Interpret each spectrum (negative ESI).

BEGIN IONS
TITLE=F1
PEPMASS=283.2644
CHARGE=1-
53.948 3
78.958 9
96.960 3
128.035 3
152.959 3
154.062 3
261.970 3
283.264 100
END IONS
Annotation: Ion formula probably C18H35O2-. Eluted at 6.2 min. CE 35.

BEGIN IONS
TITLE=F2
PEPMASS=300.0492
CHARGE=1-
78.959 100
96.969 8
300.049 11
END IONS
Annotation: Tentatively N-Acetyl-D-Glucosamine 6-Phosphate, CC(=O)NC1C(O)OC(COP(=O)(O)O)C(O)C1O (C8H16NO9P, [M-H]-). Class: Organooxygen compounds. Estimated probability 0.59. Eluted at 6.1 min. CE 35.
Ranked candidates for C8H16NO9P [M-H]-: 0.59 N-Acetyl-D-Glucosamine 6-Phosphate, CC(=O)NC1C(O)OC(COP(=O)(O)O)C(O)C1O | 0.07 CC(=O)NC(C=O)C(O)C(O)C(O)COP(=O)(O)O | 0.34 other
Annotated peaks: 300.049 precursor | 96.969 H2O4P- | 78.959 O3P-

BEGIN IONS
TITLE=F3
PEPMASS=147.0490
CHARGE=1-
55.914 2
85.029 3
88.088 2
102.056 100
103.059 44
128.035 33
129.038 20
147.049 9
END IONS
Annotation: C5H8NO4-; most likely C5H9NO4 as [M-H]-. No structure assigned. The selected precursor is its M+1 isotope peak. Estimated probability 0.91. Eluted at 6.2 min. CE 35.

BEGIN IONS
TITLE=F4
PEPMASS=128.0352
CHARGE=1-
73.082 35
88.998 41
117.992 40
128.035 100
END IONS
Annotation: Ion formula probably C5H6NO3-. A better scan would help confirm this. Some main peaks are unassigned, so the spectrum may be mixed. Eluted at 6.2 min. CE 35.

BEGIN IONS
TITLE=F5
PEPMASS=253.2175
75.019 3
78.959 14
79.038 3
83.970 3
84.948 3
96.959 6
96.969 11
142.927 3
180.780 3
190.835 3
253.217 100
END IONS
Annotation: Ion formula probably C16H29O2-. A better scan would help confirm this. Eluted at 6.2 min. CE 35.

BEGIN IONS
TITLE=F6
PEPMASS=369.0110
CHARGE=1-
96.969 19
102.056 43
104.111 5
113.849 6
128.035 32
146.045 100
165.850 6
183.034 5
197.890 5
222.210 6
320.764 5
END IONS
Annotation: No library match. Formula: undetermined. Eluted at 6.1 min. CE 35.

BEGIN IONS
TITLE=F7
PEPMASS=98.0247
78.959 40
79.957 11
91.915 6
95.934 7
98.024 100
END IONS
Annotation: Ion formula probably C4H4NO2-. Eluted at 6.1 min. CE 35.

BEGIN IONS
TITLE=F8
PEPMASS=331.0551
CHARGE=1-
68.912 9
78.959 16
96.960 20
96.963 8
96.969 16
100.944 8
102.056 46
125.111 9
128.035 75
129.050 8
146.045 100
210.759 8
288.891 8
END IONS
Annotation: Ion formula probably C8H16N2O10P-. Another ion of the same compound would help confirm this. Estimated probability 0.78. Eluted at 6.2 min. CE 35.
Annotated peaks: 146.045 C5H8NO4- | 128.035 C5H6NO3- | 102.056 C4H8NO2- | 96.969 H2O4P- | 78.959 O3P-

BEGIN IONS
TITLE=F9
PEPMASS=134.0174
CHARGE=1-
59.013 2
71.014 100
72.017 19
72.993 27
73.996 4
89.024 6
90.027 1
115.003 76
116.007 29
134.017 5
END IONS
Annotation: [M-H]- of C4H6O5, probably Malic acid, O=C(O)CC(O)C(=O)O. The selected precursor is its M+1 isotope peak. Estimated probability 0.77. Eluted at 6.1 min. CE 35.

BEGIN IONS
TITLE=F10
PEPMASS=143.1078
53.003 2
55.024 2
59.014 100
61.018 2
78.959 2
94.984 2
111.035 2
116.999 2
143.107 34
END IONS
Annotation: C8H15O2-; most likely C8H16O2 as [M-H]-. No structure assigned. Estimated probability 0.75. Eluted at 6.1 min. CE 35.
Ranked candidates for C8H16O2 [M-H]-: 0.15 Hexyl acetate, CCCCCCOC(C)=O | 0.08 octanoate, CCCCCCCC(=O)O | 0.03 oct-4-ene-1,2-diol, CCCC=CCC(O)CO | 0.74 other
Annotated peaks: 143.107 precursor | 59.014 C2H3O2-

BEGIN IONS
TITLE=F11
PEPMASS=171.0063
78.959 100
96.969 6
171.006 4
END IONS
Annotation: Tentatively Glycerol 3-phosphate, O=P(O)(O)OCC(O)CO (C3H9O6P, [M-H]-). Estimated probability 0.53. Eluted at 6.1 min. CE 35.
Ranked candidates for C3H9O6P [M-H]-: 0.53 Glycerol 3-phosphate, O=P(O)(O)OCC(O)CO | 0.23 Glycerol 2-phosphate, O=P(O)(O)OC(CO)CO | 0.24 other
Annotated peaks: 171.006 precursor | 96.969 H2O4P- | 78.959 O3P-

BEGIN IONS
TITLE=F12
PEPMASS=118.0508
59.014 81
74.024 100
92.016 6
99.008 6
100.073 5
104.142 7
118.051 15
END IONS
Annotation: Ion formula probably C4H8NO3-. Estimated probability 0.63. Eluted at 6.2 min. CE 35.
Annotated peaks: 118.051 precursor | 74.024 C2H4NO2- | 59.014 C2H3O2-

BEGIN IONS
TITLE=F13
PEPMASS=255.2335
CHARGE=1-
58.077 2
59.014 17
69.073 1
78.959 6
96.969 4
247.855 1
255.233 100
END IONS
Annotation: Composition C16H31O2-; not identified further. A better scan would help confirm this. Estimated probability 0.95. Eluted at 6.1 min. CE 35.
Ranked candidates for C16H32O2 [M-H]-: 0.05 tetradecan-2-yl acetate, CCCCCCCCCCCCC(C)OC(C)=O | 0.04 Tetradecyl acetate, CCCCCCCCCCCCCCOC(C)=O | 0.03 tetradecan-6-yl acetate, CCCCCCCCC(CCCCC)OC(C)=O | 0.03 tetradecan-7-yl acetate, CCCCCCCC(CCCCCC)OC(C)=O | 0.85 other
Annotated peaks: 255.233 precursor | 59.014 C2H3O2-

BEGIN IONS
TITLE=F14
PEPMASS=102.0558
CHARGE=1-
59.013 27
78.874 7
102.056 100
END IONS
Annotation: C4H8NO2-; most likely C4H9NO2 as [M-H]-. No structure assigned. A better scan would help confirm this. Estimated probability 0.89. Eluted at 6.1 min. CE 35.
Ranked candidates for C4H9NO2 [M-H]-: 0.25 3-Aminobutanoic acid, CC(N)CC(=O)O | 0.04 Dimethylglycine, CN(C)CC(=O)O | 0.03 N-methyl-beta-alanine, CNCCC(=O)O | 0.03 N-Ethylglycine, CCNCC(=O)O | 0.65 other
Annotated peaks: 102.056 precursor | 59.013 C2H3O2-

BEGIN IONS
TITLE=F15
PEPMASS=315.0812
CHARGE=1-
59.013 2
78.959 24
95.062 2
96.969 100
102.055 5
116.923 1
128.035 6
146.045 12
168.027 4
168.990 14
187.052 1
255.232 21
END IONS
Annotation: Ion formula probably C10H16N2NaO8-. Another ion of the same compound would help confirm this. Some main peaks are unassigned, so the spectrum may be mixed. Eluted at 6.2 min. CE 35.

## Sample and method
Species: Vibrio cholerae
MS platform: Thermo Fusion Orbitrap
Material: bacterial cells
Strain: N16961 background
Method: hilic neg
This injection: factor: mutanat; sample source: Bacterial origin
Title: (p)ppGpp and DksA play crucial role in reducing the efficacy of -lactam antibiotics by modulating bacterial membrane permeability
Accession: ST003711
